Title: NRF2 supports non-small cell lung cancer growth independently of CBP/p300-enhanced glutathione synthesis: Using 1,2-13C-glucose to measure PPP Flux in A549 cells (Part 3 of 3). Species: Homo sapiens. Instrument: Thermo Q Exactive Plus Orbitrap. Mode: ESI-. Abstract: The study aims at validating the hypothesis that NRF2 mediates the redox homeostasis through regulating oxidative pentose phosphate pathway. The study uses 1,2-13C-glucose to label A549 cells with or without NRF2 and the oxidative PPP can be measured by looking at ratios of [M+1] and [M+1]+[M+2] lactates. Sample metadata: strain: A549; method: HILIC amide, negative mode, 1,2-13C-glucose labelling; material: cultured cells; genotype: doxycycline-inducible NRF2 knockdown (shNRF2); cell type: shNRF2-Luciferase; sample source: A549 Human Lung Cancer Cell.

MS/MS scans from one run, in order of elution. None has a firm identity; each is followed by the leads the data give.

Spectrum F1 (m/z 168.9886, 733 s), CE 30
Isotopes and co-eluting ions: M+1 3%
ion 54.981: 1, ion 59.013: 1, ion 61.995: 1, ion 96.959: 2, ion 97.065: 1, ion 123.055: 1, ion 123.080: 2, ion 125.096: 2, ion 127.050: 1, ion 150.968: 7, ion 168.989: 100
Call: Reads as inorganic or metal-containing ion. A better scan would help confirm this.

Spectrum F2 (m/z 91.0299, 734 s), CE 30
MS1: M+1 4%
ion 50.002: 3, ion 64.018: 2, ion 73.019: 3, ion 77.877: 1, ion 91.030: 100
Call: C5H3N2-; most likely C5H4N2 as [M-H]-. No structure assigned. A better scan would help confirm this.
Peaks:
- 50.002 C3N-
- 64.018 C4H2N-
- 91.030 C5H3N2- (precursor)
Candidates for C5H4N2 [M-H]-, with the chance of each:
- Pyrrole-2-carbonitrile, N#Cc1ccc[nH]1 26%
- 1H-pyrrole-3-carbonitrile, N#Cc1cc[nH]c1 4%
- none of these 70%

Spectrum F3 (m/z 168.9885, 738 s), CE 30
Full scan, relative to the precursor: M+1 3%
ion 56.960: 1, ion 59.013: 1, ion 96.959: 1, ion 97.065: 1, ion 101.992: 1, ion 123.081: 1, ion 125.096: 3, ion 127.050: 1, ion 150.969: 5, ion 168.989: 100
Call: Reads as inorganic or metal-containing ion. A better scan would help confirm this.
